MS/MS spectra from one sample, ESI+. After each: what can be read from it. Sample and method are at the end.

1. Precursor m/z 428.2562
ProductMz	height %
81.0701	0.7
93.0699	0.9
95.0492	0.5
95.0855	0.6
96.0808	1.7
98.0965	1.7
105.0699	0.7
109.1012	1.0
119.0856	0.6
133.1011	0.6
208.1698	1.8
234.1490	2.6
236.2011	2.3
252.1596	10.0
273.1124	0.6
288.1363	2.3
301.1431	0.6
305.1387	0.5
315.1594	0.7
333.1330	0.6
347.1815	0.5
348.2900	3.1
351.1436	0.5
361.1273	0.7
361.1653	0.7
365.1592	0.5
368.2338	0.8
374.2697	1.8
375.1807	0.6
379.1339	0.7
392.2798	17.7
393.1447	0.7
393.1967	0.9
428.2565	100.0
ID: Losses from the precursor: HCl to 392.2798, HPO3 to 348.2900. By mass alone: 109.1012 C8H13+, 98.0965 C6H12N+, 96.0808 C6H10N+. Formula: undetermined. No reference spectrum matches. Retention time: 7.1 min.

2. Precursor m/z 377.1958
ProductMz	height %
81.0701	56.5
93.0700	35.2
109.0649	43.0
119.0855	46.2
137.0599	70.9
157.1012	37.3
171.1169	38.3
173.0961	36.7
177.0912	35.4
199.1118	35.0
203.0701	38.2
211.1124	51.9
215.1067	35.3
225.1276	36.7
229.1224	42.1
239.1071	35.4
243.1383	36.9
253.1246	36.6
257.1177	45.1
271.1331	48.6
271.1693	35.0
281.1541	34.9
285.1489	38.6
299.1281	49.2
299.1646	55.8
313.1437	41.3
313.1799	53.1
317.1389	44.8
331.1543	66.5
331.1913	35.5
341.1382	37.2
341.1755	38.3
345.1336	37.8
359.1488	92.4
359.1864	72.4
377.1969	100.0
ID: Likely formula C21H28O6 ([M+H]+, ion C21H29O6+). Confidence 0.85. Retention time: 7.3 min.
Peak formulas, by exact mass: 81.0701 C6H9+; 93.0700 C7H9+; 109.0649 C7H9O+; 119.0855 C9H11+; 137.0599 C8H9O2+; 157.1012 C12H13+; 171.1169 C13H15+; 173.0961 C12H13O+; 177.0912 C11H13O2+; 199.1118 C14H15O+; 203.0701 C12H11O3+; 211.1124 C15H15O+; 215.1067 C14H15O2+; 225.1276 C16H17O+; 229.1224 C15H17O2+; 243.1383 C16H19O2+; 257.1177 C16H17O3+; 271.1331 C17H19O3+; 271.1693 C18H23O2+; 281.1541 C19H21O2+ (C2H8O4 lost); 285.1489 C18H21O3+ (C3H8O3 lost); 299.1281 C18H19O4+ (C3H10O2 lost); 299.1646 C19H23O3+ (C2H6O3 lost); 313.1437 C19H21O4+ (C2H8O2 lost); 313.1799 C20H25O3+ (CH2O2 + H2O lost); 317.1389 C18H21O5+ (C3H8O lost); 331.1543 C19H23O5+ (C2H6O lost); 331.1913 C20H27O4+ (CH2O2 lost); 341.1755 C21H25O4+ (2 H2O lost); 359.1864 C21H27O5+ (H2O lost); 377.1969 C21H29O6+ (precursor)

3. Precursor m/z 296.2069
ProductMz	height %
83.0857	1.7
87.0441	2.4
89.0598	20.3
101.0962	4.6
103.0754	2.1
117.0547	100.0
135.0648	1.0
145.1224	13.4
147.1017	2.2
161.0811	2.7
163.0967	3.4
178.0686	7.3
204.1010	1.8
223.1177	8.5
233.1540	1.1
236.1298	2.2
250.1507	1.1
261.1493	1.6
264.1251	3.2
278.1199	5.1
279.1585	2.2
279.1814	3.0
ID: Tentatively methyl 2-[2-[2-(2-butoxyethoxy)ethoxy]ethoxy]acetate, CCCCOCCOCCOCCOCC(=O)OC (C13H26O6, [M+NH4]+). Confidence 0.65. Retention time: 7.2 min.
Ranked candidates for C13H26O6 [M+NH4]+: methyl 2-[2-[2-(2-butoxyethoxy)ethoxy]ethoxy]acetate, CCCCOCCOCCOCCOCC(=O)OC, p=65%; other, p=35%
Peak formulas, by exact mass: 89.0598 C4H9O2+; 101.0962 C6H13O+; 117.0547 C5H9O3+; 145.1224 C8H17O2+; 223.1177 C9H19O6+ (C4H11N lost)

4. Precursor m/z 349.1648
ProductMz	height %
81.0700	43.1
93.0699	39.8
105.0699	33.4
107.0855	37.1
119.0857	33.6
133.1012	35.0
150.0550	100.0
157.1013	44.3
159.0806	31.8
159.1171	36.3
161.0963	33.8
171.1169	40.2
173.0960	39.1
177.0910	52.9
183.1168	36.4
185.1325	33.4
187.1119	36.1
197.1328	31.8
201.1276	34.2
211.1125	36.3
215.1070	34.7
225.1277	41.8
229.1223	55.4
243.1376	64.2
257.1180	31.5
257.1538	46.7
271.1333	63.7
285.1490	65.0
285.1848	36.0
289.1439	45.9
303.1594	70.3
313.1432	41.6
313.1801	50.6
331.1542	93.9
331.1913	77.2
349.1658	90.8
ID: Likely formula C19H24O6 ([M+H]+, ion C19H25O6+). Confidence 0.73. Retention time: 6.8 min.
Peak formulas, by exact mass: 81.0700 C6H9+; 93.0699 C7H9+; 105.0699 C8H9+; 107.0855 C8H11+; 119.0857 C9H11+; 133.1012 C10H13+; 157.1013 C12H13+; 159.0806 C11H11O+; 159.1171 C12H15+; 161.0963 C11H13O+; 171.1169 C13H15+; 173.0960 C12H13O+; 177.0910 C11H13O2+; 183.1168 C14H15+; 185.1325 C14H17+; 187.1119 C13H15O+; 197.1328 C15H17+; 201.1276 C14H17O+; 211.1125 C15H15O+; 215.1070 C14H15O2+; 225.1277 C16H17O+; 229.1223 C15H17O2+; 243.1376 C16H19O2+; 257.1180 C16H17O3+ (C3H8O3 lost); 257.1538 C17H21O2+ (C2H4O4 lost); 271.1333 C17H19O3+ (C2H6O3 lost); 285.1490 C18H21O3+ (CH2O2 + H2O lost); 289.1439 C17H21O4+ (C2H4O2 lost); 303.1594 C18H23O4+ (CH2O2 lost); 313.1432 C19H21O4+ (2 H2O lost); 331.1542 C19H23O5+ (H2O lost); 349.1658 C19H25O6+ (precursor)

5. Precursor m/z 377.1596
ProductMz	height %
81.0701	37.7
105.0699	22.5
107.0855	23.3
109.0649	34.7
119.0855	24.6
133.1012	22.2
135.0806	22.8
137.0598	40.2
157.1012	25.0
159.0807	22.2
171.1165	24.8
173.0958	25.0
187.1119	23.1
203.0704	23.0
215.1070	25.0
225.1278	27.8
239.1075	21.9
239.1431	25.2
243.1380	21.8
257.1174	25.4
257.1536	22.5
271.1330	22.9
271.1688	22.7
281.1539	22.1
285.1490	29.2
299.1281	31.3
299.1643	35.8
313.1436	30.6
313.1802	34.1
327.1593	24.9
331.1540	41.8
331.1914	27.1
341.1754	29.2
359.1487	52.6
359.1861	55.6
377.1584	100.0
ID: The ion is C20H25O7+. Confidence 1.00. Retention time: 7.3 min.
Peak formulas, by exact mass: 81.0701 C6H9+; 105.0699 C8H9+; 107.0855 C8H11+; 109.0649 C7H9O+; 119.0855 C9H11+; 133.1012 C10H13+; 135.0806 C9H11O+; 137.0598 C8H9O2+; 157.1012 C12H13+; 159.0807 C11H11O+; 171.1165 C13H15+; 173.0958 C12H13O+; 187.1119 C13H15O+; 203.0704 C12H11O3+; 215.1070 C14H15O2+; 225.1278 C16H17O+; 239.1075 C16H15O2+; 239.1431 C17H19O+; 243.1380 C16H19O2+; 257.1174 C16H17O3+; 257.1536 C17H21O2+; 271.1330 C17H19O3+; 271.1688 C18H23O2+; 281.1539 C19H21O2+ (CH4O5 lost); 285.1490 C18H21O3+ (C2H4O4 lost); 299.1281 C18H19O4+ (C2H6O3 lost); 299.1643 C19H23O3+ (CH2O4 lost); 313.1436 C19H21O4+ (CH2O2 + H2O lost); 331.1540 C19H23O5+ (CH2O2 lost); 359.1487 C20H23O6+ (H2O lost); 377.1584 C20H25O7+ (precursor)

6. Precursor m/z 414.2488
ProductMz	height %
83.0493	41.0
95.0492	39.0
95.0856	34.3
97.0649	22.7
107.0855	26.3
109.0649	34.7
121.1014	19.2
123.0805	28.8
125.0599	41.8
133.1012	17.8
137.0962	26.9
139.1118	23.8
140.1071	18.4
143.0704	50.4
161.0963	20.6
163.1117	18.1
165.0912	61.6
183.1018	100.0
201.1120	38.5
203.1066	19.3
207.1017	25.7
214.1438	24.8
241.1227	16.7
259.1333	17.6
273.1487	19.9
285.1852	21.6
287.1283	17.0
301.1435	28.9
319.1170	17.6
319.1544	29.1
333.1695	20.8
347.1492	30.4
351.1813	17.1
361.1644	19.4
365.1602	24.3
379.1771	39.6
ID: Likely formula C21H35NO7 ([M+H]+, ion C21H36NO7+). Confidence 0.87. Retention time: 7.0 min.
Peak formulas, by exact mass: 83.0493 C5H7O+; 95.0492 C6H7O+; 95.0856 C7H11+; 97.0649 C6H9O+; 107.0855 C8H11+; 109.0649 C7H9O+; 121.1014 C9H13+; 123.0805 C8H11O+; 125.0599 C7H9O2+; 133.1012 C10H13+; 137.0962 C9H13O+; 139.1118 C9H15O+; 140.1071 C8H14NO+; 143.0704 C7H11O3+; 161.0963 C11H13O+; 163.1117 C11H15O+; 165.0912 C10H13O2+; 183.1018 C10H15O3+; 201.1120 C10H17O4+; 203.1066 C13H15O2+; 207.1017 C12H15O3+; 214.1438 C11H20NO3+; 285.1852 C19H25O2+; 301.1435 C18H21O4+; 319.1544 C18H23O5+ (C3H13NO2 lost); 333.1695 C19H25O5+ (C2H11NO2 lost); 351.1813 C19H27O6+ (C2H9NO lost)

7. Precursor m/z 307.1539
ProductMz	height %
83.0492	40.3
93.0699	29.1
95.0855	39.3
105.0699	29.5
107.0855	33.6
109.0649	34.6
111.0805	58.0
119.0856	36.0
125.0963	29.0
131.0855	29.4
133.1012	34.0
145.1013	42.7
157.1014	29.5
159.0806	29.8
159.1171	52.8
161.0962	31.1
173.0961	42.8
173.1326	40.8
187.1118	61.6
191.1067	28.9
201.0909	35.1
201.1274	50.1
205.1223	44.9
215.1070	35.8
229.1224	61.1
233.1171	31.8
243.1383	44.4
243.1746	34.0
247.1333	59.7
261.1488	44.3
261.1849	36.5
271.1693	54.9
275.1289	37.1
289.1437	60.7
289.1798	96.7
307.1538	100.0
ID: The ion is C17H23O5+. Confidence 1.00. Retention time: 7.3 min.
Peak formulas, by exact mass: 83.0492 C5H7O+; 93.0699 C7H9+; 95.0855 C7H11+; 105.0699 C8H9+; 107.0855 C8H11+; 109.0649 C7H9O+; 111.0805 C7H11O+; 119.0856 C9H11+; 125.0963 C8H13O+; 131.0855 C10H11+; 133.1012 C10H13+; 145.1013 C11H13+; 157.1014 C12H13+; 159.0806 C11H11O+; 159.1171 C12H15+; 161.0962 C11H13O+; 173.0961 C12H13O+; 173.1326 C13H17+; 187.1118 C13H15O+; 191.1067 C12H15O2+; 201.0909 C13H13O2+; 201.1274 C14H17O+; 205.1223 C13H17O2+; 215.1070 C14H15O2+ (C3H8O3 lost); 229.1224 C15H17O2+ (C2H6O3 lost); 233.1171 C14H17O3+ (C3H6O2 lost); 243.1383 C16H19O2+ (CH2O2 + H2O lost); 247.1333 C15H19O3+ (C2H4O2 lost); 261.1488 C16H21O3+ (CH2O2 lost); 275.1289 C16H19O4+ (CH4O lost); 289.1437 C17H21O4+ (H2O lost); 307.1538 C17H23O5+ (precursor)

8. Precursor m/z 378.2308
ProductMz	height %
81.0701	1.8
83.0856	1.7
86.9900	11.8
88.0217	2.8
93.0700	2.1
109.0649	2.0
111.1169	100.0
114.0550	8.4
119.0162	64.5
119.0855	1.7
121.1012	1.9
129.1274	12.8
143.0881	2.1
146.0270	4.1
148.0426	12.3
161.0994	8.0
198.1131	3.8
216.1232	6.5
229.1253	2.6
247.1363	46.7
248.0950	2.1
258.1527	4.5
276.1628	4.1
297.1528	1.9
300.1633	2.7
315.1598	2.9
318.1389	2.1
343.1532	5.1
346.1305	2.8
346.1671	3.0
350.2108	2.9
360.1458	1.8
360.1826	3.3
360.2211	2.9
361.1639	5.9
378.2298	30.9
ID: Ion formula probably C18H36NO5S+. Confidence 0.53. Retention time: 7.1 min.
Peak formulas, by exact mass: 86.9900 C3H3OS+; 111.1169 C8H15+; 114.0550 C5H8NO2+; 119.0162 C4H7O2S+; 129.1274 C8H17O+; 146.0270 C5H8NO2S+; 148.0426 C5H10NO2S+; 161.0994 C8H17OS+; 216.1232 C10H18NO4+; 247.1363 C12H23O3S+; 258.1527 C13H24NO2S+; 276.1628 C13H26NO3S+; 378.2298 C18H36NO5S+ (precursor)

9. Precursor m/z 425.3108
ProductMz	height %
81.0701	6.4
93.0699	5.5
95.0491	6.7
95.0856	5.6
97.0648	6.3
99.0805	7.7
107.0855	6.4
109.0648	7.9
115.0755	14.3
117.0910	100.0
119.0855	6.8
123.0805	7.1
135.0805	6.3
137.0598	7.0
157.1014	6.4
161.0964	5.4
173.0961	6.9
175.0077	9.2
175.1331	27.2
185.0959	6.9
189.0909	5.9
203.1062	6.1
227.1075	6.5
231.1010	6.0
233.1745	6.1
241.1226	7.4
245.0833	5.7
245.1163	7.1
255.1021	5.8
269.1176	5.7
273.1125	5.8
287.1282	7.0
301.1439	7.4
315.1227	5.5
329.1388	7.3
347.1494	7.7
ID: Likely PPG (7), CC(O)COC(C)COC(C)COC(C)COC(C)COC(C)COC(C)CO (C21H44O8, [M+H]+). Likely class: Organooxygen compounds. Confidence 0.80. Retention time: 7.0 min.
Ranked candidates for C21H44O8 [M+H]+: PPG (7), CC(O)COC(C)COC(C)COC(C)COC(C)COC(C)COC(C)CO, p=80%; other, p=20%
Peak formulas, by exact mass: 81.0701 C6H9+; 93.0699 C7H9+; 95.0491 C6H7O+; 95.0856 C7H11+; 97.0648 C6H9O+; 99.0805 C6H11O+; 107.0855 C8H11+; 109.0648 C7H9O+; 115.0755 C6H11O2+; 117.0910 C6H13O2+; 119.0855 C9H11+; 123.0805 C8H11O+; 135.0805 C9H11O+; 137.0598 C8H9O2+; 157.1014 C12H13+; 161.0964 C11H13O+; 173.0961 C12H13O+; 175.1331 C9H19O3+; 185.0959 C13H13O+; 189.0909 C12H13O2+; 203.1062 C13H15O2+; 233.1745 C12H25O4+

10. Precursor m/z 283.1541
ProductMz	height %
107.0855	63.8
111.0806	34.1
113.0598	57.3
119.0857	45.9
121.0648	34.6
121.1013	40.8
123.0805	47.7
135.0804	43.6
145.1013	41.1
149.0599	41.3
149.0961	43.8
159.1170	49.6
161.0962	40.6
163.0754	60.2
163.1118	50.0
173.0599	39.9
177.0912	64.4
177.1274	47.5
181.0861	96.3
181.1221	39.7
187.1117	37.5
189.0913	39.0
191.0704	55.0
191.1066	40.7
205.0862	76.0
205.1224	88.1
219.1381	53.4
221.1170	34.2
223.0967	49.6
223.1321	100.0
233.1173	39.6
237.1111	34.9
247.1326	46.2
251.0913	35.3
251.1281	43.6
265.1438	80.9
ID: The ion is C15H23O5+. This scan alone may not settle the call. Confidence 0.98. Retention time: 6.8 min.
Ranked candidates for C15H22O5 [M+H]+: artemisinin, CC1CCC2C(C)C(=O)OC3OC4(C)CCC1C32OO4, p=8%; CC1COC2OC3(C)CCC4C(C)C(=O)CC1C24OO3, p=6%; CC1CCC2C(C)C(=O)OC3OC4(C)OC4CC1C32O, p=5%; CC1CCC2CC(=O)OC3(C)OC4(C)CCC1C23OO4, p=4%; other, p=77%
Peak formulas, by exact mass: 107.0855 C8H11+; 111.0806 C7H11O+; 113.0598 C6H9O2+; 119.0857 C9H11+; 121.0648 C8H9O+; 121.1013 C9H13+; 123.0805 C8H11O+; 135.0804 C9H11O+; 145.1013 C11H13+; 149.0599 C9H9O2+; 149.0961 C10H13O+; 159.1170 C12H15+; 161.0962 C11H13O+; 163.0754 C10H11O2+; 163.1118 C11H15O+; 177.0912 C11H13O2+; 177.1274 C12H17O+; 181.0861 C10H13O3+; 181.1221 C11H17O2+; 187.1117 C13H15O+ (C2H8O4 lost); 189.0913 C12H13O2+ (C3H10O3 lost); 191.1066 C12H15O2+ (C3H8O3 lost); 205.0862 C12H13O3+ (C3H10O2 lost); 205.1224 C13H17O2+ (C2H6O3 lost); 219.1381 C14H19O2+ (CH2O2 + H2O lost); 221.1170 C13H17O3+ (C2H6O2 lost); 223.0967 C12H15O4+ (C3H8O lost); 223.1321 C13H19O3+ (C2H4O2 lost); 233.1173 C14H17O3+ (CH6O2 lost); 247.1326 C15H19O3+ (2 H2O lost); 251.1281 C14H19O4+ (CH4O lost); 265.1438 C15H21O4+ (H2O lost)

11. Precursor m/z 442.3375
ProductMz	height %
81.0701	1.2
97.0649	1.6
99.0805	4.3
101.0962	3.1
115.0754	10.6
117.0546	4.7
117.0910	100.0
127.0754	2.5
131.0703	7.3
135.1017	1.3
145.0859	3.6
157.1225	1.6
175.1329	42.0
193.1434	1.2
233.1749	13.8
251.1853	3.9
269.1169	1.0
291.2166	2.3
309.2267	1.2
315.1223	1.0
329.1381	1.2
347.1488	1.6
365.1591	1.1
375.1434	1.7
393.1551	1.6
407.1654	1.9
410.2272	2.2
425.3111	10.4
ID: Tentatively PPG (7), CC(O)COC(C)COC(C)COC(C)COC(C)COC(C)COC(C)CO (C21H44O8, [M+NH4]+). Likely class: Organooxygen compounds. Confidence 0.66. Retention time: 7.0 min.
Ranked candidates for C21H44O8 [M+NH4]+: PPG (7), CC(O)COC(C)COC(C)COC(C)COC(C)COC(C)COC(C)CO, p=66%; CC(O)COCC(C)OCC(C)OCC(C)OCC(C)OCC(C)OCC(C)O, p=4%; other, p=30%
Peak formulas, by exact mass: 99.0805 C6H11O+; 115.0754 C6H11O2+; 117.0546 C5H9O3+; 117.0910 C6H13O2+; 131.0703 C6H11O3+; 175.1329 C9H19O3+; 233.1749 C12H25O4+; 425.3111 C21H45O8+ (NH3 lost)

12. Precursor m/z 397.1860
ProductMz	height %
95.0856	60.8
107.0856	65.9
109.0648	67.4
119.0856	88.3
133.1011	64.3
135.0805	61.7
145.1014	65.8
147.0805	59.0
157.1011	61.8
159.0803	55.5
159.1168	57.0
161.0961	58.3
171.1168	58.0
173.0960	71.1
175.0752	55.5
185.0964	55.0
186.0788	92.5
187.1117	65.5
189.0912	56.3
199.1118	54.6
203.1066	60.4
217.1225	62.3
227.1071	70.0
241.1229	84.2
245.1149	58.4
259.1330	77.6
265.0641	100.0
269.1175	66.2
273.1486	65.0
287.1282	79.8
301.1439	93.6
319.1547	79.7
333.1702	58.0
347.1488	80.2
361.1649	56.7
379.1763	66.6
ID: Ion formula probably C20H29O8+. Confidence 0.59. Retention time: 7.0 min.
Peak formulas, by exact mass: 95.0856 C7H11+; 107.0856 C8H11+; 109.0648 C7H9O+; 119.0856 C9H11+; 133.1011 C10H13+; 135.0805 C9H11O+; 145.1014 C11H13+; 147.0805 C10H11O+; 157.1011 C12H13+; 159.0803 C11H11O+; 159.1168 C12H15+; 161.0961 C11H13O+; 171.1168 C13H15+; 173.0960 C12H13O+; 175.0752 C11H11O2+; 185.0964 C13H13O+; 187.1117 C13H15O+; 189.0912 C12H13O2+; 199.1118 C14H15O+; 203.1066 C13H15O2+; 217.1225 C14H17O2+; 259.1330 C16H19O3+; 269.1175 C17H17O3+; 273.1486 C17H21O3+; 287.1282 C17H19O4+; 301.1439 C18H21O4+ (C2H8O4 lost); 319.1547 C18H23O5+ (C2H6O3 lost); 333.1702 C19H25O5+ (CH2O2 + H2O lost); 347.1488 C19H23O6+ (CH6O2 lost); 361.1649 C20H25O6+ (2 H2O lost); 379.1763 C20H27O7+ (H2O lost)

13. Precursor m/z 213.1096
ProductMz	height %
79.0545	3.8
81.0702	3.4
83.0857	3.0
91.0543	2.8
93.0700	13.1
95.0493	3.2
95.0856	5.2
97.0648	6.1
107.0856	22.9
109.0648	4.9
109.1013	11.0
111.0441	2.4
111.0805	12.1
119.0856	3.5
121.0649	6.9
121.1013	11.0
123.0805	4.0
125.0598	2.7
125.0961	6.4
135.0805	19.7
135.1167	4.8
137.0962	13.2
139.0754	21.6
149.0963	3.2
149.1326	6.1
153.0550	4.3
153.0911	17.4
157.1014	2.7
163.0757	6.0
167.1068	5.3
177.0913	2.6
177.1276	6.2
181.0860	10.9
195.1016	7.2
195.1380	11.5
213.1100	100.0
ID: Ion formula probably C9H18NaO4+. Confidence 0.64. Retention time: 6.9 min.
Peak formulas, by exact mass: 79.0545 C6H7+; 81.0702 C6H9+; 83.0857 C6H11+; 91.0543 C7H7+; 93.0700 C7H9+; 95.0493 C6H7O+; 95.0856 C7H11+; 97.0648 C6H9O+; 107.0856 C8H11+; 109.0648 C7H9O+; 109.1013 C8H13+; 111.0441 C6H7O2+; 111.0805 C7H11O+; 119.0856 C9H11+ (H7NaO4 lost); 121.0649 C8H9O+ (CH9NaO3 lost); 121.1013 C9H13+ (H5NaO4 lost); 123.0805 C8H11O+ (CH7NaO3 lost); 125.0598 C7H9O2+ (C2H9NaO2 lost); 125.0961 C8H13O+ (CH5NaO3 lost); 135.0805 C9H11O+ (H7NaO3 lost); 137.0962 C9H13O+ (H5NaO3 lost); 139.0754 C8H11O2+ (CH7NaO2 lost); 153.0911 C9H13O2+ (H5NaO2 lost); 213.1100 C9H18NaO4+ (precursor)

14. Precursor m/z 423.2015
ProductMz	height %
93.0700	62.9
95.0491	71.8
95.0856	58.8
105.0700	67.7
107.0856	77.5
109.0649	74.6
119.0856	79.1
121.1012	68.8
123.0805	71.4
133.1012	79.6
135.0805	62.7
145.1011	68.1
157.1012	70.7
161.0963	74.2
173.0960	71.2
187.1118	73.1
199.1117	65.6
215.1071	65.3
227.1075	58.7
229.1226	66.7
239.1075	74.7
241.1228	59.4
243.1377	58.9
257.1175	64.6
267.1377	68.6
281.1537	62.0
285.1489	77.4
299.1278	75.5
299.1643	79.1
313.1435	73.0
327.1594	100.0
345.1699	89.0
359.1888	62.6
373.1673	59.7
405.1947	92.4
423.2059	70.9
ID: Likely formula C22H30O8 ([M+H]+, ion C22H31O8+). Confidence 0.83. Retention time: 7.3 min.
Peak formulas, by exact mass: 93.0700 C7H9+; 95.0491 C6H7O+; 95.0856 C7H11+; 105.0700 C8H9+; 107.0856 C8H11+; 109.0649 C7H9O+; 119.0856 C9H11+; 121.1012 C9H13+; 123.0805 C8H11O+; 133.1012 C10H13+; 135.0805 C9H11O+; 145.1011 C11H13+; 157.1012 C12H13+; 161.0963 C11H13O+; 173.0960 C12H13O+; 187.1118 C13H15O+; 199.1117 C14H15O+; 215.1071 C14H15O2+; 227.1075 C15H15O2+; 229.1226 C15H17O2+; 241.1228 C16H17O2+; 243.1377 C16H19O2+; 257.1175 C16H17O3+; 281.1537 C19H21O2+; 285.1489 C18H21O3+; 299.1643 C19H23O3+; 313.1435 C19H21O4+; 327.1594 C20H23O4+ (C2H8O4 lost); 345.1699 C20H25O5+ (C2H6O3 lost); 423.2059 C22H31O8+ (precursor)

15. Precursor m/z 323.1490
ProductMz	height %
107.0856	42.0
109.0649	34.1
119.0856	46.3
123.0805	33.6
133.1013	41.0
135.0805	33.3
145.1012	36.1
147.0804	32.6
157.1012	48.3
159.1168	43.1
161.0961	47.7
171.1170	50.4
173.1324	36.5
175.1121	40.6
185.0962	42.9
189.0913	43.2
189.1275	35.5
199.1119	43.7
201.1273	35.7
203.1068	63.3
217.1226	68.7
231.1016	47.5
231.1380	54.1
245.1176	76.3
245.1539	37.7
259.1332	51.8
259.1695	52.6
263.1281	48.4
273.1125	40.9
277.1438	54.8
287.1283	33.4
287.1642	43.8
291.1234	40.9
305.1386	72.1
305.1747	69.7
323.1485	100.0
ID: Likely formula C17H22O6 ([M+H]+, ion C17H23O6+). Confidence 0.90. Retention time: 6.9 min.
Peak formulas, by exact mass: 107.0856 C8H11+; 109.0649 C7H9O+; 119.0856 C9H11+; 123.0805 C8H11O+; 133.1013 C10H13+; 135.0805 C9H11O+; 145.1012 C11H13+; 147.0804 C10H11O+; 157.1012 C12H13+; 159.1168 C12H15+; 161.0961 C11H13O+; 171.1170 C13H15+; 173.1324 C13H17+; 175.1121 C12H15O+; 185.0962 C13H13O+; 189.0913 C12H13O2+; 189.1275 C13H17O+; 199.1119 C14H15O+; 201.1273 C14H17O+; 203.1068 C13H15O2+; 217.1226 C14H17O2+; 231.1016 C14H15O3+ (C3H8O3 lost); 231.1380 C15H19O2+ (C2H4O4 lost); 245.1176 C15H17O3+ (C2H6O3 lost); 245.1539 C16H21O2+ (CH2O4 lost); 259.1332 C16H19O3+ (CH2O2 + H2O lost); 263.1281 C15H19O4+ (C2H4O2 lost); 273.1125 C16H17O4+ (CH6O2 lost); 277.1438 C16H21O4+ (CH2O2 lost); 287.1283 C17H19O4+ (2 H2O lost); 291.1234 C16H19O5+ (CH4O lost); 305.1386 C17H21O5+ (H2O lost); 323.1485 C17H23O6+ (precursor)

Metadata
Source given for the study: environmental samples
Mass spectrometer: Q Exactive
Preparation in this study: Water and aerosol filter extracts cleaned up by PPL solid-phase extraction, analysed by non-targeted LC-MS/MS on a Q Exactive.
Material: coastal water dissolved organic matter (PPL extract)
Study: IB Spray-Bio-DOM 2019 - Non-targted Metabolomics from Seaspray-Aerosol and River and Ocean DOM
